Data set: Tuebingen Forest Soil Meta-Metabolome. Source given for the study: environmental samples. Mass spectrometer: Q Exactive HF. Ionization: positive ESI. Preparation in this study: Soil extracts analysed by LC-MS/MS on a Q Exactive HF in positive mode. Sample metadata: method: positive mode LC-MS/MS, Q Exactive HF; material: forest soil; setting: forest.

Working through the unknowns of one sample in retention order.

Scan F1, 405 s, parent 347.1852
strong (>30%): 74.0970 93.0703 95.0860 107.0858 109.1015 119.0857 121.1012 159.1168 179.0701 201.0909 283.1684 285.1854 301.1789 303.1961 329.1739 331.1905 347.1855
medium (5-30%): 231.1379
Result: Ion formula C20H27O5+; adduct and structure open.
Peak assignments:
  93.0703 = C7H9+
  95.0860 = C7H11+
  107.0858 = C8H11+
  109.1015 = C8H13+
  119.0857 = C9H11+
  179.0701 = C10H11O3+
  201.0909 = C13H13O2+
  231.1379 = C15H19O2+
  285.1854 = C19H25O2+ (loss of CH2O3)
  303.1961 = C19H27O3+ (loss of CO2)
  347.1855 = C20H27O5+ precursor

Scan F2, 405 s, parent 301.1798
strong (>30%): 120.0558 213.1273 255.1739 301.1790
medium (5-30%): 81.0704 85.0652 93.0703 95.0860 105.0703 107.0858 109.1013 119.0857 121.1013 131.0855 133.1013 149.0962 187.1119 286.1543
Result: Ion formula C19H25O3+; adduct and structure open.
Peak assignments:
  81.0704 = C6H9+
  85.0652 = C5H9O+
  93.0703 = C7H9+
  95.0860 = C7H11+
  105.0703 = C8H9+
  107.0858 = C8H11+
  109.1013 = C8H13+
  119.0857 = C9H11+
  187.1119 = C13H15O+
  213.1273 = C15H17O+ (loss of C4H8O2)
  301.1790 = C19H25O3+ precursor

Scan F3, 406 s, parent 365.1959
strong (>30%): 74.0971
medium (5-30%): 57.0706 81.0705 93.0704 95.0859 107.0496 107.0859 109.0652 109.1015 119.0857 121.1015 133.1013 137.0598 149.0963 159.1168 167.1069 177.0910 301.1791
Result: C20H29O6+; most likely C20H28O6 as [M+H]+. No structure assigned.
Peak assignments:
  57.0706 = C4H9+
  81.0705 = C6H9+
  93.0704 = C7H9+
  95.0859 = C7H11+
  107.0496 = C7H7O+
  107.0859 = C8H11+
  109.0652 = C7H9O+
  109.1015 = C8H13+
  119.0857 = C9H11+
  137.0598 = C8H9O2+
  167.1069 = C10H15O2+
  177.0910 = C11H13O2+

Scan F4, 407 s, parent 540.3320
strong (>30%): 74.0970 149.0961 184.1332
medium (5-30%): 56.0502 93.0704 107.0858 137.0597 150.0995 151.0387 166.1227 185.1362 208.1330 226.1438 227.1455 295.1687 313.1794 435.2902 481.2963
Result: Best ion formula, uncertain: C32H46NO6+. This spectrum alone may not be enough to confirm it.
Peak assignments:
  93.0704 = C7H9+
  107.0858 = C8H11+
  137.0597 = C8H9O2+
  151.0387 = C8H7O3+
  166.1227 = C10H16NO+
  184.1332 = C10H18NO2+
  208.1330 = C12H18NO2+
  226.1438 = C12H20NO3+
  435.2902 = C29H39O3+
  481.2963 = C30H41O5+ (loss of C2H5NO)

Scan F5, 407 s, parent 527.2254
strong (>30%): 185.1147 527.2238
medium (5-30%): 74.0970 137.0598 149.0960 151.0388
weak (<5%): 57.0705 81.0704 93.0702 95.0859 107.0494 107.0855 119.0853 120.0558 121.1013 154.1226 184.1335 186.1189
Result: Best ion formula, uncertain: C27H36NaO9+. Another ion of the same compound would help confirm this.
Peak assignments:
  57.0705 = C4H9+
  81.0704 = C6H9+
  93.0702 = C7H9+
  95.0859 = C7H11+
  107.0494 = C7H7O+
  107.0855 = C8H11+
  119.0853 = C9H11+
  137.0598 = C8H9O2+
  151.0388 = C8H7O3+
  185.1147 = C8H18NaO3+
  527.2238 = C27H36NaO9+ precursor

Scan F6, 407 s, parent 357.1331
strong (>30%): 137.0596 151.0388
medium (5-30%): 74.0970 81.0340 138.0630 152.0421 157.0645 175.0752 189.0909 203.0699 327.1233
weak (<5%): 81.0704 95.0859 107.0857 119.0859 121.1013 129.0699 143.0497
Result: C20H21O6+; most likely C20H20O6 as [M+H]+. No structure assigned.
Peak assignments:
  81.0340 = C5H5O+
  81.0704 = C6H9+
  95.0859 = C7H11+
  107.0857 = C8H11+
  119.0859 = C9H11+
  129.0699 = C10H9+
  137.0596 = C8H9O2+
  143.0497 = C10H7O+
  151.0388 = C8H7O3+
  157.0645 = C11H9O+
  175.0752 = C11H11O2+
  189.0909 = C12H13O2+
  203.0699 = C12H11O3+
  327.1233 = C19H19O5+ (loss of CH2O)
Candidates, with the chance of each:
  Pluviatilol, COc1cc(C2OCC3C(c4ccc5c(c4)OCO5)OCC23)ccc1O as [M+H]+: 24%
  6-hydroxypinoresinol, COc1cc(C2OCC3C2COC3(O)c2ccc(O)c(OC)c2)ccc1O as [M+H-H2O]+: 9%
  none of these: 67%

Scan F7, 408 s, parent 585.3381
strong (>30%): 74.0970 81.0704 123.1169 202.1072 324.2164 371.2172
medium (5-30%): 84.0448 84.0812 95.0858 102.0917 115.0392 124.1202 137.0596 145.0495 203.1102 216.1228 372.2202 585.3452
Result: Small ions: 123.1169 C9H15+, 115.0392 C5H7O3+, 102.0917 C5H12NO+, 95.0858 C7H11+, 84.0812 C5H10N+, 84.0448 C4H6NO+, 81.0704 C6H9+, 74.0970 C4H12N+. No confident formula. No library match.

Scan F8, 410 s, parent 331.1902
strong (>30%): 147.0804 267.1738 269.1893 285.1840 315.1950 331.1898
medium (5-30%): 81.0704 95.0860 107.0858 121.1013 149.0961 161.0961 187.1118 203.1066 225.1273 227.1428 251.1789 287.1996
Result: Ion formula C20H27O4+; adduct and structure open.
Peak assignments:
  81.0704 = C6H9+
  95.0860 = C7H11+
  107.0858 = C8H11+
  161.0961 = C11H13O+
  187.1118 = C13H15O+
  203.1066 = C13H15O2+
  225.1273 = C16H17O+
  227.1428 = C16H19O+
  331.1898 = C20H27O4+ precursor

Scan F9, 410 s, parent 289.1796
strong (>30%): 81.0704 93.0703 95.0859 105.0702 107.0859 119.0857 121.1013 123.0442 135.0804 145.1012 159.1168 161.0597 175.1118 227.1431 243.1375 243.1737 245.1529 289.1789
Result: Ion formula C18H25O3+; adduct and structure open.
Peak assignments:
  81.0704 = C6H9+
  93.0703 = C7H9+
  95.0859 = C7H11+
  105.0702 = C8H9+
  107.0859 = C8H11+
  119.0857 = C9H11+
  123.0442 = C7H7O2+
  161.0597 = C10H9O2+
  175.1118 = C12H15O+
  227.1431 = C16H19O+ (loss of C2H6O2)
  289.1789 = C18H25O3+ precursor

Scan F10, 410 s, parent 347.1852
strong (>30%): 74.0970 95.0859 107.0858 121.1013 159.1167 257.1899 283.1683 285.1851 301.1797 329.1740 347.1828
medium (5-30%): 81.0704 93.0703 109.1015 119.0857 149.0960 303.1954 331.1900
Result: Precursor loses CO2 to 303.1954, CH2O2 to 301.1797. Small ions: 119.0857 C9H11+, 109.1015 C8H13+, 107.0858 C8H11+, 95.0859 C7H11+, 93.0703 C7H9+, 81.0704 C6H9+, 74.0970 C4H12N+. No confident formula. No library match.

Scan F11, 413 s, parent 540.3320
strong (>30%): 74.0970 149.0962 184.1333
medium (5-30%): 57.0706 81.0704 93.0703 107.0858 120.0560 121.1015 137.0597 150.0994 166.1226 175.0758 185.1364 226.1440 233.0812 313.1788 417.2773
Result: Small ions: 166.1226 C10H16NO+, 120.0560 C6H6N3+, 107.0858 C8H11+, 93.0703 C7H9+, 81.0704 C6H9+, 74.0970 C4H12N+. No confident formula. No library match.

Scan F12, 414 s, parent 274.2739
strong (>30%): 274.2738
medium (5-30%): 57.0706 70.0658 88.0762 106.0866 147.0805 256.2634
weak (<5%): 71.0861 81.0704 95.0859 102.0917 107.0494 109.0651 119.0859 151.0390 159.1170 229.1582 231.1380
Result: Ion formula C16H36NO2+; adduct and structure open.

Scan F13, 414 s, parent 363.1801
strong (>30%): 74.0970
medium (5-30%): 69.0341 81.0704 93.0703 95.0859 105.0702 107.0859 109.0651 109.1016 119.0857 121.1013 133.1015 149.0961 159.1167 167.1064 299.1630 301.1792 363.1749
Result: Ion formula C20H27O6+; adduct and structure open.
Peak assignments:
  69.0341 = C4H5O+
  81.0704 = C6H9+
  93.0703 = C7H9+
  95.0859 = C7H11+
  105.0702 = C8H9+
  107.0859 = C8H11+
  109.0651 = C7H9O+
  109.1016 = C8H13+
  119.0857 = C9H11+
  167.1064 = C10H15O2+

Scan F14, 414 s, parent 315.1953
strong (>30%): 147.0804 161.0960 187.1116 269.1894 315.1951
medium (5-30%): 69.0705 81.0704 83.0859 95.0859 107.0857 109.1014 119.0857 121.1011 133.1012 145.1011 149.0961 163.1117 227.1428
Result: C20H27O3+; most likely C20H26O3 as [M+H]+. No structure assigned. Likely class: Prenol lipids.
Peak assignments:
  69.0705 = C5H9+
  81.0704 = C6H9+
  83.0859 = C6H11+
  95.0859 = C7H11+
  107.0857 = C8H11+
  109.1014 = C8H13+
  119.0857 = C9H11+
  161.0960 = C11H13O+
  163.1117 = C11H15O+
  187.1116 = C13H15O+
  227.1428 = C16H19O+ (loss of C4H8O2)
  315.1951 = C20H27O3+ precursor

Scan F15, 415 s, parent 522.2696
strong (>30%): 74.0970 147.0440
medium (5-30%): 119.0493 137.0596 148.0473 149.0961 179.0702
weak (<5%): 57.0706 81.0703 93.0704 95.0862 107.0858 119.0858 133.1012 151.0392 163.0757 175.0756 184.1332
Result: Best ion formula, uncertain: C27H40NO9+.
Peak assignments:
  57.0706 = C4H9+
  93.0704 = C7H9+
  119.0493 = C8H7O+
  137.0596 = C8H9O2+
  147.0440 = C9H7O2+
  151.0392 = C8H7O3+
  179.0702 = C10H11O3+
  184.1332 = C10H18NO2+

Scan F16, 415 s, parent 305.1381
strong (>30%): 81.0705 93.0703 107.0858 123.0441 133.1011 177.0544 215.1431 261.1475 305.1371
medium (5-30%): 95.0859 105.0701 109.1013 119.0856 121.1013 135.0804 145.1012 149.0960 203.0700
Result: Small ions: 123.0441 C7H7O2+, 119.0856 C9H11+, 109.1013 C8H13+, 107.0858 C8H11+, 105.0701 C8H9+, 95.0859 C7H11+, 93.0703 C7H9+, 81.0705 C6H9+. No confident formula. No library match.

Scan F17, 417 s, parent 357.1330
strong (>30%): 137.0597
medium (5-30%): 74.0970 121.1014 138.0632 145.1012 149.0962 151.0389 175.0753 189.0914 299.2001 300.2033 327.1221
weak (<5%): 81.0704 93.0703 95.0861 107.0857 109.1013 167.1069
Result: C20H21O6+; most likely C20H20O6 as [M+H]+. No structure assigned.
Peak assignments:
  81.0704 = C6H9+
  93.0703 = C7H9+
  95.0861 = C7H11+
  107.0857 = C8H11+
  137.0597 = C8H9O2+
  151.0389 = C8H7O3+
  175.0753 = C11H11O2+
  189.0914 = C12H13O2+
Candidates, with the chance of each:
  Pluviatilol, COc1cc(C2OCC3C(c4ccc5c(c4)OCO5)OCC23)ccc1O as [M+H]+: 24%
  6-hydroxypinoresinol, COc1cc(C2OCC3C2COC3(O)c2ccc(O)c(OC)c2)ccc1O as [M+H-H2O]+: 9%
  none of these: 67%

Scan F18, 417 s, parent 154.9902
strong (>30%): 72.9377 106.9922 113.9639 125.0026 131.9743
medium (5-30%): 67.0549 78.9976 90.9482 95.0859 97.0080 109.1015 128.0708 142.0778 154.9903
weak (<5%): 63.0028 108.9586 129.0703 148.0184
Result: Probably not a sample metabolite as such: iron adduct ion, FeC4H7N2O+.

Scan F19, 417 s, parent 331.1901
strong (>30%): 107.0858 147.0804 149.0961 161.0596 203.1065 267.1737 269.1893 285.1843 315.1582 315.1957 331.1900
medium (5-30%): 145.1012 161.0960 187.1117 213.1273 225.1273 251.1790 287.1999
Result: Ion formula C20H27O4+; adduct and structure open.
Peak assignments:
  107.0858 = C8H11+
  161.0596 = C10H9O2+
  161.0960 = C11H13O+
  187.1117 = C13H15O+
  203.1065 = C13H15O2+
  213.1273 = C15H17O+
  225.1273 = C16H17O+
  251.1790 = C19H23+ (loss of CH4O4)
  331.1900 = C20H27O4+ precursor

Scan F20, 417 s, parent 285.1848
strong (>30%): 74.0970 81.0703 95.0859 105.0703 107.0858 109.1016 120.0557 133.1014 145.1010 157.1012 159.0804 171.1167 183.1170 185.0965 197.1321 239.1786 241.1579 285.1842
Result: Best ion formula, uncertain: C19H25O2+.
Peak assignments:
  81.0703 = C6H9+
  95.0859 = C7H11+
  105.0703 = C8H9+
  107.0858 = C8H11+
  109.1016 = C8H13+
  157.1012 = C12H13+
  159.0804 = C11H11O+
  171.1167 = C13H15+
  183.1170 = C14H15+
  185.0965 = C13H13O+
  197.1321 = C15H17+ (loss of C4H8O2)
  285.1842 = C19H25O2+ precursor

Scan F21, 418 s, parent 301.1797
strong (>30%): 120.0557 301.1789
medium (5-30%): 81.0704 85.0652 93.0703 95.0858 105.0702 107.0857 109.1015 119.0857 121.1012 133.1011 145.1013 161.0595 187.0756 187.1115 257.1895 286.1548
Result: Ion formula C19H25O3+; adduct and structure open.
Peak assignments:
  81.0704 = C6H9+
  85.0652 = C5H9O+
  93.0703 = C7H9+
  95.0858 = C7H11+
  105.0702 = C8H9+
  107.0857 = C8H11+
  109.1015 = C8H13+
  119.0857 = C9H11+
  161.0595 = C10H9O2+
  187.0756 = C12H11O2+
  187.1115 = C13H15O+
  301.1789 = C19H25O3+ precursor

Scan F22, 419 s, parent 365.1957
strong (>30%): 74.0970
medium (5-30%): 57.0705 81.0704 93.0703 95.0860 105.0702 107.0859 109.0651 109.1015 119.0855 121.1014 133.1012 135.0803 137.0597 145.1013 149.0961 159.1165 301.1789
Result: C20H29O6+; most likely C20H28O6 as [M+H]+. No structure assigned.
Peak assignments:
  57.0705 = C4H9+
  81.0704 = C6H9+
  93.0703 = C7H9+
  95.0860 = C7H11+
  105.0702 = C8H9+
  107.0859 = C8H11+
  109.0651 = C7H9O+
  109.1015 = C8H13+
  119.0855 = C9H11+
  137.0597 = C8H9O2+

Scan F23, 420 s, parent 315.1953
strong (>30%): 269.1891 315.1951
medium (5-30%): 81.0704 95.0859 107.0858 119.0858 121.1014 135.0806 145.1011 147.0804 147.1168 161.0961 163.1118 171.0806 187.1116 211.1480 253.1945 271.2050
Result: Ion formula C20H27O3+; adduct and structure open.
Peak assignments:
  81.0704 = C6H9+
  95.0859 = C7H11+
  107.0858 = C8H11+
  119.0858 = C9H11+
  147.1168 = C11H15+
  161.0961 = C11H13O+
  163.1118 = C11H15O+
  171.0806 = C12H11O+
  187.1116 = C13H15O+
  211.1480 = C16H19+
  315.1951 = C20H27O3+ precursor

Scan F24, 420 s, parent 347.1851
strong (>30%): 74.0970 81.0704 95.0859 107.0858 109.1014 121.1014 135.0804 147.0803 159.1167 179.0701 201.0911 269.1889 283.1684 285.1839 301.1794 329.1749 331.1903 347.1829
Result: Precursor loses H2O to 329.1749, CH2O2 to 301.1794. Small ions: 109.1014 C8H13+, 107.0858 C8H11+, 95.0859 C7H11+, 81.0704 C6H9+, 74.0970 C4H12N+. No confident formula. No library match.

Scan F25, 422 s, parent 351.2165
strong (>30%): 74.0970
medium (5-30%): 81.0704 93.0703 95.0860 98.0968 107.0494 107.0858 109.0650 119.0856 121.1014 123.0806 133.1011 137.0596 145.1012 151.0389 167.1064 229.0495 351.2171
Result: C20H31O5+; most likely C20H30O5 as [M+H]+. No structure assigned.
Peak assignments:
  81.0704 = C6H9+
  93.0703 = C7H9+
  95.0860 = C7H11+
  107.0494 = C7H7O+
  107.0858 = C8H11+
  109.0650 = C7H9O+
  119.0856 = C9H11+
  137.0596 = C8H9O2+
  151.0389 = C8H7O3+
  167.1064 = C10H15O2+
  351.2171 = C20H31O5+ precursor
